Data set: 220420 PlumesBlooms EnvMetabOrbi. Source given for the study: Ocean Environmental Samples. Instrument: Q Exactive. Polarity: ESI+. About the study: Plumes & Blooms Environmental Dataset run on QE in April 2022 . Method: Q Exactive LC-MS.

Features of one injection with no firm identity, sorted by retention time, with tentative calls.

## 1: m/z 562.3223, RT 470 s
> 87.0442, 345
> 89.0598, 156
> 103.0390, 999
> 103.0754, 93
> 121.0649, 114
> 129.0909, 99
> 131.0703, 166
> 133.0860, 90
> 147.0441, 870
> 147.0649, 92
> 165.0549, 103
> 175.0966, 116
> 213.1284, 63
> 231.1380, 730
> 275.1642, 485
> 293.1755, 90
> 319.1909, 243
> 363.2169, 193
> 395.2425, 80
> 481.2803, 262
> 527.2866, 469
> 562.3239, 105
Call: C27H48NO11+; most likely C27H44O11 as [M+NH4]+. No structure assigned.
Peaks:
m/z 87.0442 C4H7O2+
m/z 89.0598 C4H9O2+
m/z 103.0390 C4H7O3+
m/z 103.0754 C5H11O2+
m/z 121.0649 C8H9O+
m/z 129.0909 C7H13O2+
m/z 131.0703 C6H11O3+
m/z 133.0860 C6H13O3+
m/z 147.0441 C9H7O2+
m/z 147.0649 C6H11O4+
m/z 165.0549 C9H9O3+
m/z 175.0966 C8H15O4+
m/z 213.1284 C15H17O+
m/z 231.1380 C15H19O2+
m/z 275.1642 C17H23O3+
m/z 293.1755 C17H25O4+
m/z 395.2425 C22H35O6+
m/z 481.2803 C26H41O8+
m/z 527.2866 C27H43O10+
m/z 562.3239 C27H48NO11+ precursor

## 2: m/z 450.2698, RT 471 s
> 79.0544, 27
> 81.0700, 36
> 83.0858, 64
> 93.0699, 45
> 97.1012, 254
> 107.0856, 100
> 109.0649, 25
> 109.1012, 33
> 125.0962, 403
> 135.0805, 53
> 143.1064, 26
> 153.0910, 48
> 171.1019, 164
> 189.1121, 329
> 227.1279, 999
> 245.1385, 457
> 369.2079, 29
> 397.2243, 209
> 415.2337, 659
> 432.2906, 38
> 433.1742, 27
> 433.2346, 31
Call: Ion formula probably C21H40NO9+.
Peaks:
m/z 83.0858 C6H11+
m/z 93.0699 C7H9+
m/z 97.1012 C7H13+
m/z 107.0856 C8H11+
m/z 125.0962 C8H13O+
m/z 135.0805 C9H11O+
m/z 153.0910 C9H13O2+
m/z 171.1019 C9H15O3+
m/z 189.1121 C9H17O4+
m/z 227.1279 C12H19O4+
m/z 245.1385 C12H21O5+
m/z 415.2337 C21H35O8+

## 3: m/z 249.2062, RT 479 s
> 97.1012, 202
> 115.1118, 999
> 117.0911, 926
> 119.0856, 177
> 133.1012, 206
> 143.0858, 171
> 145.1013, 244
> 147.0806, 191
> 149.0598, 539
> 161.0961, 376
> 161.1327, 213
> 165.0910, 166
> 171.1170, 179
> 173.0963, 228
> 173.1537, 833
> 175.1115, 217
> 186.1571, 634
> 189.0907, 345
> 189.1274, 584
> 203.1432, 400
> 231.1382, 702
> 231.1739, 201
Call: Ion formula probably C13H29O4+. A better scan would help confirm this. Much of the strong signal is not assigned to this ion.

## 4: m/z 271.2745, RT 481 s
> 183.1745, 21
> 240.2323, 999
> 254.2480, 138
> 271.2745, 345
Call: Tentatively N-[3-(methylamino)propyl]dodecanamide, CCCCCCCCCCCC(=O)NCCCNC or a related isomer (C16H34N2O, [M+H]+).
Candidates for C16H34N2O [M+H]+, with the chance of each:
67% N-[3-(methylamino)propyl]dodecanamide, CCCCCCCCCCCC(=O)NCCCNC
33% other
Peaks:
m/z 240.2323 C15H30NO+
m/z 254.2480 C16H32NO+
m/z 271.2745 C16H35N2O+ precursor

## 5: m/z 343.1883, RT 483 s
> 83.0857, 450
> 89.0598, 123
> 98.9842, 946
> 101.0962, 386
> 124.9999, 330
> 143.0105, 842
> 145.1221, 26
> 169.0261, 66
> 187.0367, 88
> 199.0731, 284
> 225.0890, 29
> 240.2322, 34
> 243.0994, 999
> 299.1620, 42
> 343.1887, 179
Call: Tentatively bis(2-butoxyethyl) 2-hydroxyethyl phosphate, CCCCOCCOP(=O)(OCCO)OCCOCCCC (C14H31O7P, [M+H]+). Class: Organic phosphoric acids and derivatives.
Candidates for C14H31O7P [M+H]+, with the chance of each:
63% bis(2-butoxyethyl) 2-hydroxyethyl phosphate, CCCCOCCOP(=O)(OCCO)OCCOCCCC
5% CCCCOCCOCCOP(=O)(O)OCCOCCCC (in silico)
32% other
Peaks:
m/z 83.0857 C6H11+
m/z 89.0598 C4H9O2+
m/z 98.9842 H4O4P+
m/z 101.0962 C6H13O+
m/z 124.9999 C2H6O4P+
m/z 143.0105 C2H8O5P+
m/z 169.0261 C4H10O5P+
m/z 187.0367 C4H12O6P+
m/z 199.0731 C6H16O5P+
m/z 243.0994 C8H20O6P+
m/z 299.1620 C12H28O6P+
m/z 343.1887 C14H32O7P+ precursor

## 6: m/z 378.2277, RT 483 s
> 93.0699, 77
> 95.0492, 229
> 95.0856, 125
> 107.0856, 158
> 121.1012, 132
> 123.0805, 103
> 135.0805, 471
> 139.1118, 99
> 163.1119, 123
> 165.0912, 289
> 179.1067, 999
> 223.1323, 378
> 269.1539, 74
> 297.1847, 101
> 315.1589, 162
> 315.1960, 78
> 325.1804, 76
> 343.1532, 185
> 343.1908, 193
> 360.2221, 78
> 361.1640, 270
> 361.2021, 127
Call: Tentatively CC(C)(c1ccc(OCCO)cc1)c1ccc(OCCOCCO)cc1 or a related isomer (C21H28O5, [M+NH4]+). Class: Benzene and substituted derivatives.
Candidates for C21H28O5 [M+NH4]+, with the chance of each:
24% CC(C)(c1ccc(OCCO)cc1)c1ccc(OCCOCCO)cc1
76% other
Peaks:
m/z 93.0699 C7H9+
m/z 95.0492 C6H7O+
m/z 95.0856 C7H11+
m/z 107.0856 C8H11+
m/z 121.1012 C9H13+
m/z 123.0805 C8H11O+
m/z 135.0805 C9H11O+
m/z 139.1118 C9H15O+
m/z 163.1119 C11H15O+
m/z 165.0912 C10H13O2+
m/z 179.1067 C11H15O2+
m/z 223.1323 C13H19O3+
m/z 269.1539 C18H21O2+
m/z 297.1847 C20H25O2+
m/z 315.1589 C19H23O4+
m/z 315.1960 C20H27O3+
m/z 325.1804 C21H25O3+
m/z 343.1908 C21H27O4+
m/z 361.2021 C21H29O5+

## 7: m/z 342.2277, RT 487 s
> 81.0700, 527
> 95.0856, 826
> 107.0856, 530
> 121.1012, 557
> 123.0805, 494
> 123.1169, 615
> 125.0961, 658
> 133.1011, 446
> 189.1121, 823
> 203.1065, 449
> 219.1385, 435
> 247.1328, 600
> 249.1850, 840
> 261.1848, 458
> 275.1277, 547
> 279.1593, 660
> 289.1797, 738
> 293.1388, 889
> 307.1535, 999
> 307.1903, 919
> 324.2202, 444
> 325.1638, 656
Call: Ion formula C18H32NO5+; adduct and structure open.
Peaks:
m/z 81.0700 C6H9+
m/z 95.0856 C7H11+
m/z 107.0856 C8H11+
m/z 121.1012 C9H13+
m/z 123.0805 C8H11O+
m/z 123.1169 C9H15+
m/z 125.0961 C8H13O+
m/z 133.1011 C10H13+
m/z 189.1121 C9H17O4+
m/z 247.1328 C15H19O3+
m/z 249.1850 C16H25O2+
m/z 261.1848 C17H25O2+
m/z 279.1593 C16H23O4+
m/z 289.1797 C18H25O3+
m/z 307.1903 C18H27O4+

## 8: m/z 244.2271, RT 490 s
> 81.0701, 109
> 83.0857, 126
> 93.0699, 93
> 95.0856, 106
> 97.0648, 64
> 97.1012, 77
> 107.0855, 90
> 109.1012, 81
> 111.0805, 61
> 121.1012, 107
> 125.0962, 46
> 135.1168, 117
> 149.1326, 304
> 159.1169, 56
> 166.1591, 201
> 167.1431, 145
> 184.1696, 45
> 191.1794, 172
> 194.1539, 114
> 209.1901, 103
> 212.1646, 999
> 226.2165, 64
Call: Ion formula C14H30NO2+; adduct and structure open.
Peaks:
m/z 81.0701 C6H9+
m/z 83.0857 C6H11+
m/z 93.0699 C7H9+
m/z 95.0856 C7H11+
m/z 97.0648 C6H9O+
m/z 97.1012 C7H13+
m/z 107.0855 C8H11+
m/z 109.1012 C8H13+
m/z 111.0805 C7H11O+
m/z 121.1012 C9H13+
m/z 125.0962 C8H13O+
m/z 149.1326 C11H17+
m/z 166.1591 C11H20N+
m/z 167.1431 C11H19O+
m/z 184.1696 C11H22NO+
m/z 191.1794 C14H23+
m/z 209.1901 C14H25O+
m/z 226.2165 C14H28NO+

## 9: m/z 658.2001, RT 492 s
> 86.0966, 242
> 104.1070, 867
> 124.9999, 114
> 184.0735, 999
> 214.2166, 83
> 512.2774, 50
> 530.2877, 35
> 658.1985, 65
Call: By mass alone: 104.1070 C5H14NO+, 86.0966 C5H12N+. Formula: undetermined. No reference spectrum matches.

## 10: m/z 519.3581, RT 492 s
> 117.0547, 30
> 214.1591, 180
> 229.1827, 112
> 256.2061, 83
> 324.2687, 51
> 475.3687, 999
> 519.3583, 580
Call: C33H47N2O3+; most likely C33H46N2O3 as [M+H]+. No structure assigned.
Peaks:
m/z 214.1591 C15H20N+
m/z 229.1827 C16H23N+•
m/z 256.2061 C18H26N+
m/z 324.2687 C23H34N+
m/z 475.3687 C32H47N2O+
m/z 519.3583 C33H47N2O3+ precursor

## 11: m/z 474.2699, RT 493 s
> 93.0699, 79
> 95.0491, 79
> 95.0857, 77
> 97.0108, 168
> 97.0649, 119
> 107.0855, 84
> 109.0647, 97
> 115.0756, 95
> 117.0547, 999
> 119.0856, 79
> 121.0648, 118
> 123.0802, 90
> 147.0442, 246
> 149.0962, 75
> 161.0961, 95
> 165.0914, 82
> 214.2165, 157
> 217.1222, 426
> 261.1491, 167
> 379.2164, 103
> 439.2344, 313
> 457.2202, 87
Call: Candidate ion formulas, none certain: C23H40NO9+, score 0.72. Under C23H40NO9+: assigned ions: 439.2344 C23H35O8+, 217.1222 C14H17O2+, 214.2165 C13H28NO+, 165.0914 C10H13O2+, 161.0961 C11H13O+, 149.0962 C10H13O+, 147.0442 C9H7O2+, 123.0802 C8H11O+, 121.0648 C8H9O+, 119.0856 C9H11+, 117.0547 C5H9O3+, 115.0756 C6H11O2+, 109.0647 C7H9O+, 107.0855 C8H11+, 97.0649 C6H9O+, 95.0857 C7H11+, 95.0491 C6H7O+, 93.0699 C7H9+. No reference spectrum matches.

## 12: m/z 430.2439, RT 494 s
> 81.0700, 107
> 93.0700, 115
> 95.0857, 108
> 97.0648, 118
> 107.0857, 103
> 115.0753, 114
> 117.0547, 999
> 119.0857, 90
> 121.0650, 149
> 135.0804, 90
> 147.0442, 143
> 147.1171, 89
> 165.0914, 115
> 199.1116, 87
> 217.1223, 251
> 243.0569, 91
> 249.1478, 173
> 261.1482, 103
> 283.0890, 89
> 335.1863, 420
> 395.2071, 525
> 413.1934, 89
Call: C21H36NO8+; most likely C21H32O8 as [M+NH4]+. No structure assigned.
Peaks:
m/z 81.0700 C6H9+
m/z 93.0700 C7H9+
m/z 95.0857 C7H11+
m/z 97.0648 C6H9O+
m/z 107.0857 C8H11+
m/z 115.0753 C6H11O2+
m/z 117.0547 C5H9O3+
m/z 119.0857 C9H11+
m/z 121.0650 C8H9O+
m/z 135.0804 C9H11O+
m/z 147.0442 C9H7O2+
m/z 147.1171 C11H15+
m/z 165.0914 C10H13O2+
m/z 199.1116 C14H15O+
m/z 217.1223 C14H17O2+
m/z 335.1863 C19H27O5+
m/z 395.2071 C21H31O7+

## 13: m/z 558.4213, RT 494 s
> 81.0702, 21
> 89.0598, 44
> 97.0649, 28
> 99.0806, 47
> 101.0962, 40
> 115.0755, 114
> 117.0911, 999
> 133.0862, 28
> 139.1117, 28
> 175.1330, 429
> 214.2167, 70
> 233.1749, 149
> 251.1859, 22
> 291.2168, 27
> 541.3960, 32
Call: Tentatively PPG (9), CC(O)COC(C)COC(C)COC(C)COC(C)COC(C)COC(C)COC(C)COC(C)CO (C27H56O10, [M+NH4]+). Class: Organooxygen compounds.
Candidates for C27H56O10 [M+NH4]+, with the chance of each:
67% PPG (9), CC(O)COC(C)COC(C)COC(C)COC(C)COC(C)COC(C)COC(C)COC(C)CO
33% other
Peaks:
m/z 89.0598 C4H9O2+
m/z 99.0806 C6H11O+
m/z 115.0755 C6H11O2+
m/z 117.0911 C6H13O2+
m/z 175.1330 C9H19O3+
m/z 214.2167 C13H28NO+
m/z 233.1749 C12H25O4+

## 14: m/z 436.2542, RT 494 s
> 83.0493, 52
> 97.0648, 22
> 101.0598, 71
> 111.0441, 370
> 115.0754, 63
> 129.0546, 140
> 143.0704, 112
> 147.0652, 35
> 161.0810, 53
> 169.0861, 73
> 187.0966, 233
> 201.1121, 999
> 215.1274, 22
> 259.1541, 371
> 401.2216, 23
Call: Likely (AA-BD)2 linear, O=C(O)CCCCC(=O)OCCCCOC(=O)CCCCC(=O)OCCCCO or a close isomer (C20H34O9, [M+NH4]+).
Peaks:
m/z 83.0493 C5H7O+
m/z 101.0598 C5H9O2+
m/z 111.0441 C6H7O2+
m/z 115.0754 C6H11O2+
m/z 129.0546 C6H9O3+
m/z 143.0704 C7H11O3+
m/z 161.0810 C7H13O4+
m/z 169.0861 C9H13O3+
m/z 187.0966 C9H15O4+
m/z 201.1121 C10H17O4+
m/z 259.1541 C13H23O5+

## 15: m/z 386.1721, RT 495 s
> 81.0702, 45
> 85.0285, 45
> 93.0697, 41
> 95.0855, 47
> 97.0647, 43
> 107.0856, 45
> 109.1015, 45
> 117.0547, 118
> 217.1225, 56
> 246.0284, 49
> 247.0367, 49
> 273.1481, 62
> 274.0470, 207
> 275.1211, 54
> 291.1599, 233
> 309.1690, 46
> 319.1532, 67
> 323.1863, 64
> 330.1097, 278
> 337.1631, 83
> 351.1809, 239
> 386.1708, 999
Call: Mass differences fit C4H8 to 330.1097. By mass alone: 117.0547 C5H9O3+, 109.1015 C8H13+, 107.0856 C8H11+, 97.0647 C6H9O+, 95.0855 C7H11+, 93.0697 C7H9+, 85.0285 C4H5O2+, 81.0702 C6H9+. Formula: undetermined. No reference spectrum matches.

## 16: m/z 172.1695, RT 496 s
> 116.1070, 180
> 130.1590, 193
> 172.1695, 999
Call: C10H22NO+; most likely C10H21NO as [M+H]+. No structure assigned. Class: Carboxylic acids and derivatives.
Candidates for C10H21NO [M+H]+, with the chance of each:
39% N,N-Dibutylacetamide, CCCCN(CCCC)C(C)=O
61% other
Peaks:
m/z 116.1070 C6H14NO+
m/z 130.1590 C8H20N+
m/z 172.1695 C10H22NO+ precursor

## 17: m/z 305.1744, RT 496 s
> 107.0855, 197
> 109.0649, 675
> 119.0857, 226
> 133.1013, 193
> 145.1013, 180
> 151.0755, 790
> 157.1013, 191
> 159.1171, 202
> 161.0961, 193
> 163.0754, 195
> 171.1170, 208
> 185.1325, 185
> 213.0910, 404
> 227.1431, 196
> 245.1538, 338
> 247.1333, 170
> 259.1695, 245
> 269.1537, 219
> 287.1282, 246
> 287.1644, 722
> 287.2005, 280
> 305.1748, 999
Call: Ion formula probably C18H25O4+.
Peaks:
m/z 107.0855 C8H11+
m/z 109.0649 C7H9O+
m/z 119.0857 C9H11+
m/z 133.1013 C10H13+
m/z 145.1013 C11H13+
m/z 151.0755 C9H11O2+
m/z 157.1013 C12H13+
m/z 159.1171 C12H15+
m/z 161.0961 C11H13O+
m/z 163.0754 C10H11O2+
m/z 171.1170 C13H15+
m/z 185.1325 C14H17+
m/z 227.1431 C16H19O+
m/z 245.1538 C16H21O2+
m/z 247.1333 C15H19O3+
m/z 259.1695 C17H23O2+
m/z 269.1537 C18H21O2+
m/z 287.1644 C18H23O3+
m/z 305.1748 C18H25O4+ precursor

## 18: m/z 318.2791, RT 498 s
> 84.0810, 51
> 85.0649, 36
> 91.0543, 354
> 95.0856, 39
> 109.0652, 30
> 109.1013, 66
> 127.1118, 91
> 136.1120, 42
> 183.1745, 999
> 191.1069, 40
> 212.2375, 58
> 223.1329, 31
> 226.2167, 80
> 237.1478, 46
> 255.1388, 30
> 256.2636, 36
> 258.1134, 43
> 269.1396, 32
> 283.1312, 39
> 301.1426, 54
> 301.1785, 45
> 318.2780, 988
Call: C21H36NO+; most likely C21H36NO as [M]+. No structure assigned. Class: Benzene and substituted derivatives.
Candidates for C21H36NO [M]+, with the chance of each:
19% CCCCCCCC(=O)CCCC[N+](C)(C)Cc1ccccc1 (in silico)
81% other
Peaks:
m/z 84.0810 C5H10N+
m/z 91.0543 C7H7+
m/z 109.1013 C8H13+
m/z 127.1118 C8H15O+
m/z 136.1120 C9H14N+
m/z 183.1745 C12H23O+
m/z 212.2375 C14H30N+
m/z 226.2167 C14H28NO+
m/z 318.2780 C21H36NO+ precursor

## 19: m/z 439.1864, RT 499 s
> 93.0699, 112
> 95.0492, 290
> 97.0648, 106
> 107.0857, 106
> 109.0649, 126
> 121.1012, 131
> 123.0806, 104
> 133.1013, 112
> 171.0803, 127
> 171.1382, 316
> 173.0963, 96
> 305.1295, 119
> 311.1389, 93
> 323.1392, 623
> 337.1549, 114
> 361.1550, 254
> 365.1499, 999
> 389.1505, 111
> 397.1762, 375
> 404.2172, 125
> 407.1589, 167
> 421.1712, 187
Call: C24H27N2O6+; most likely C24H26N2O6 as [M+H]+. No structure assigned.
Peaks:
m/z 93.0699 C7H9+
m/z 95.0492 C6H7O+
m/z 97.0648 C6H9O+
m/z 107.0857 C8H11+
m/z 109.0649 C7H9O+
m/z 121.1012 C9H13+
m/z 123.0806 C8H11O+
m/z 133.1013 C10H13+
m/z 171.0803 C12H11O+
m/z 171.1382 C10H19O2+
m/z 173.0963 C12H13O+
m/z 305.1295 C19H17N2O2+
m/z 311.1389 C18H19N2O3+
m/z 323.1392 C19H19N2O3+
m/z 337.1549 C20H21N2O3+
m/z 361.1550 C22H21N2O3+
m/z 365.1499 C21H21N2O4+
m/z 389.1505 C23H21N2O4+
m/z 397.1762 C22H25N2O5+

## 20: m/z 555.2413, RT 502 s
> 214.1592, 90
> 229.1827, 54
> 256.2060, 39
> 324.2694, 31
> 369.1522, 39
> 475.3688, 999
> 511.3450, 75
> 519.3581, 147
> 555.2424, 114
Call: Ion formula C25H40NaO12+; adduct and structure open. Another ion of the same compound would help confirm this. Much of the strong signal is not assigned to this ion.

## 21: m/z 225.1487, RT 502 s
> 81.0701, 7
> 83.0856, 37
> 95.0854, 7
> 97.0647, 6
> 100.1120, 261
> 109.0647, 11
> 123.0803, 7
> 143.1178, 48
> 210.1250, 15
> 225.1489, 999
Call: Ion formula C13H21O3+; adduct and structure open. A better scan would help confirm this.

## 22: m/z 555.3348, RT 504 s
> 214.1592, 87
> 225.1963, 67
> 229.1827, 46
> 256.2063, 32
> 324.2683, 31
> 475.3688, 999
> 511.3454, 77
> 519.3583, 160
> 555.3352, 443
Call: Mass differences fit HCl to 519.3583, HPO3 to 475.3688. Candidate ion formulas, none certain: C33H48ClN2O3+, score 0.11. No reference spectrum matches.
